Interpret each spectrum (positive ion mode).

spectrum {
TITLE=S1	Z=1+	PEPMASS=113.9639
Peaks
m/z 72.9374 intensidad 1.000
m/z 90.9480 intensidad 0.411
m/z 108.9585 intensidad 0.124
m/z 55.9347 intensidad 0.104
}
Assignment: Probably not a sample metabolite as such: iron adduct ion, FeC2H4NO+. (p = 0.97). RT = 0.0 min

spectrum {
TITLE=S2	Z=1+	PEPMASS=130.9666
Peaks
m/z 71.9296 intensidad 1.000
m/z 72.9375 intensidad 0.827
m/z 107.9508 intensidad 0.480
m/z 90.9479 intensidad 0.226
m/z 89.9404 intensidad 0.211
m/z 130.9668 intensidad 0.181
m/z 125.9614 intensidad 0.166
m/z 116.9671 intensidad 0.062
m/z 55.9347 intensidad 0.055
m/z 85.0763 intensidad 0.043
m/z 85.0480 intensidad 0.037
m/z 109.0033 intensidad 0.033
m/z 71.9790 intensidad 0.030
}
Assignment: Likely inorganic or metal-containing ion. (p = 0.80). RT = 0.0 min

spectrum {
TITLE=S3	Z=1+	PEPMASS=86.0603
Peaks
m/z 86.0603 intensidad 1.000 precursor
m/z 69.0341 intensidad 0.115 C4H5O+ (NH3 lost)
m/z 58.0656 intensidad 0.061 C3H8N+ (CO lost)
}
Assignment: Ion C4H8NO+, likely [M+H]+ of C4H7NO; structure open. (p = 0.87). RT = 0.0 min

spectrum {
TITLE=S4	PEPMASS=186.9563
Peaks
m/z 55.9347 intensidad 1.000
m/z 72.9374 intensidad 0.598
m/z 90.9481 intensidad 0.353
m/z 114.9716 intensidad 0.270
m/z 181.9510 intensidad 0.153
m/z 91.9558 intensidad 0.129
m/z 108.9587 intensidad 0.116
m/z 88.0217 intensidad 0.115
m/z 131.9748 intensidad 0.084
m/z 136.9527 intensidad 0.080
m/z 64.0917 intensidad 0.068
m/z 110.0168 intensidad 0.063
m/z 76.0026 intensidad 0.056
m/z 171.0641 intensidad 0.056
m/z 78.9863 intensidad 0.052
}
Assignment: Likely inorganic or metal-containing ion. (p = 0.65). RT = 0.0 min

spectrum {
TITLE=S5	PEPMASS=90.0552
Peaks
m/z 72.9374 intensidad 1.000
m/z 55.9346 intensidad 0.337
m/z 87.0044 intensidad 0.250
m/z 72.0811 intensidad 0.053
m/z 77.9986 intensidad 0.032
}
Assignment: Ion formula probably C3H8NO2+. Some main peaks are unassigned, so the spectrum may be mixed. RT = 0.1 min

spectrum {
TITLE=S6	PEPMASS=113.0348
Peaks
m/z 113.0347 intensidad 1.000 precursor
m/z 70.0290 intensidad 0.739 C3H4NO+ (HNCO lost)
m/z 96.0083 intensidad 0.430 C4H2NO2+ (NH3 lost)
m/z 71.9406 intensidad 0.311
m/z 53.9394 intensidad 0.106
m/z 71.9297 intensidad 0.086
m/z 67.0546 intensidad 0.085
m/z 68.0500 intensidad 0.072
m/z 68.0134 intensidad 0.062 C3H2NO+ (CH3NO lost)
m/z 95.0245 intensidad 0.045 C4H3N2O+ (H2O lost)
m/z 89.9508 intensidad 0.041
m/z 53.0025 intensidad 0.038 C3HO+ (CH4N2O lost)
m/z 54.0343 intensidad 0.035 C3H4N+ (CHNO2 lost)
m/z 98.0221 intensidad 0.033
}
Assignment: Likely Uracil, O=c1cc[nH]c(=O)[nH]1 (C4H4N2O2, [M+H]+). Class: Diazines. (p = 0.72). RT = 0.1 min.
Chance of each structure for C4H4N2O2 [M+H]+: Uracil, O=c1cc[nH]c(=O)[nH]1, p=0.72 | 4-iminooxazin-3-one, N=c1cco[nH]c1=O, p=0.04 | none of these, p=0.24

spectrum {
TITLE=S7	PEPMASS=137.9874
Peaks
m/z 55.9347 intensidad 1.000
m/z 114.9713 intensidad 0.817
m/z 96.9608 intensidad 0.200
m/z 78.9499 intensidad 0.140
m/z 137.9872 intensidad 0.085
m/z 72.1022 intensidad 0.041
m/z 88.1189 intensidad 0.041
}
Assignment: Likely inorganic or metal-containing ion. (p = 0.80). RT = 0.2 min

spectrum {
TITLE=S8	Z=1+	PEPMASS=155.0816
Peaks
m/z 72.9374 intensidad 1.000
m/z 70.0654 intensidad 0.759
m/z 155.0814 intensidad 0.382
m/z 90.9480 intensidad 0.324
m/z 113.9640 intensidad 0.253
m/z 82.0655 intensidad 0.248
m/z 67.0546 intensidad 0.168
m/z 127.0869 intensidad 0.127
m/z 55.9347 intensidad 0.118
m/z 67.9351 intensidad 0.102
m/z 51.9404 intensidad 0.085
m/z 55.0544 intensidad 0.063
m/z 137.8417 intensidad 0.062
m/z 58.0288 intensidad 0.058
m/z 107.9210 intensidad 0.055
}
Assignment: Ion formula probably C7H11N2O2+. Some main peaks are unassigned, so the spectrum may be mixed. RT = 0.2 min

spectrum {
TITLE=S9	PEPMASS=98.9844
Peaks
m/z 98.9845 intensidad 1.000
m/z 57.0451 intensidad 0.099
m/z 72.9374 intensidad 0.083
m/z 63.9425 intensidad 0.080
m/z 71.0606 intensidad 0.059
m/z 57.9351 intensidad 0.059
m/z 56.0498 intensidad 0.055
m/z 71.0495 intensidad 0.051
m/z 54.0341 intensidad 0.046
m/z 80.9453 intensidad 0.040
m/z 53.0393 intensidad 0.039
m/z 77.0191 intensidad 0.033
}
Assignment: Likely inorganic or metal-containing ion. A better scan would help confirm this. (p = 0.78). RT = 0.2 min

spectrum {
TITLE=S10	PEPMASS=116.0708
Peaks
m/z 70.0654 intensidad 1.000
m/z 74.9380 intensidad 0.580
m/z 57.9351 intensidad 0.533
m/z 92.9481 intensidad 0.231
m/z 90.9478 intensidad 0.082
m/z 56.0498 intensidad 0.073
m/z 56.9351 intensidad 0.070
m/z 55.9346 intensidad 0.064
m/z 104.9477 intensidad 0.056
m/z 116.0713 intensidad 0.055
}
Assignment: [M+H]+ of C5H9NO2; best candidate, uncertain: Proline, O=C(O)C1CCCN1. Some main peaks are unassigned, so the spectrum may be mixed. RT = 0.2 min

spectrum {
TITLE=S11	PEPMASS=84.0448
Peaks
m/z 84.0448 intensidad 1.000 precursor
m/z 56.0498 intensidad 0.683 C3H6N+ (CO lost)
m/z 55.3845 intensidad 0.052
m/z 55.5268 intensidad 0.046
}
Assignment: Ion formula probably C4H6NO+. A better scan would help confirm this. (p = 0.80). RT = 0.2 min

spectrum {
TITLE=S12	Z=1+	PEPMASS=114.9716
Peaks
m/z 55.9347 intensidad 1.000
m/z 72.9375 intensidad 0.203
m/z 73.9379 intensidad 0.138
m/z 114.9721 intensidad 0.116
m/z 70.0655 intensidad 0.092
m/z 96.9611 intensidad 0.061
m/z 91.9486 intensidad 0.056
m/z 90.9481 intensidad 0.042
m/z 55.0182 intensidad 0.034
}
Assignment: Likely inorganic or metal-containing ion. (p = 0.80). RT = 0.3 min

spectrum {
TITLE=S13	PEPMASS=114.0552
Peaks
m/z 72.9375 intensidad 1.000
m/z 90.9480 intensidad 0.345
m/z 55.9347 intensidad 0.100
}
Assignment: Ion formula probably C5H8NO2+. Some main peaks are unassigned, so the spectrum may be mixed. RT = 0.3 min

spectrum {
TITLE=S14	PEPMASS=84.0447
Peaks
m/z 84.0447 intensidad 1.000 precursor
m/z 56.0498 intensidad 0.671 C3H6N+ (CO lost)
m/z 65.3322 intensidad 0.057
}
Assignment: Ion C4H6NO+, likely [M+H]+ of C4H5NO; structure open. A better scan would help confirm this. (p = 0.74). RT = 0.3 min

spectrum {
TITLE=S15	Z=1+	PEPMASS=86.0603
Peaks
m/z 86.0603 intensidad 1.000 precursor
m/z 69.0339 intensidad 0.147 C4H5O+ (NH3 lost)
m/z 56.5509 intensidad 0.044
}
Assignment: The ion is C4H8NO+. A better scan would help confirm this. (p = 0.90). RT = 0.4 min

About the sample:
MS platform: Orbitrap Fusion Lumos
Study design: Aryl hydrocarbon receptor modulators were sought in white button mushrooms.
Preparation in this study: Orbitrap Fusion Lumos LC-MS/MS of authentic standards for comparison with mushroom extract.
Run details: run type: standard; material: 2-mercaptobenzothiazole
Project: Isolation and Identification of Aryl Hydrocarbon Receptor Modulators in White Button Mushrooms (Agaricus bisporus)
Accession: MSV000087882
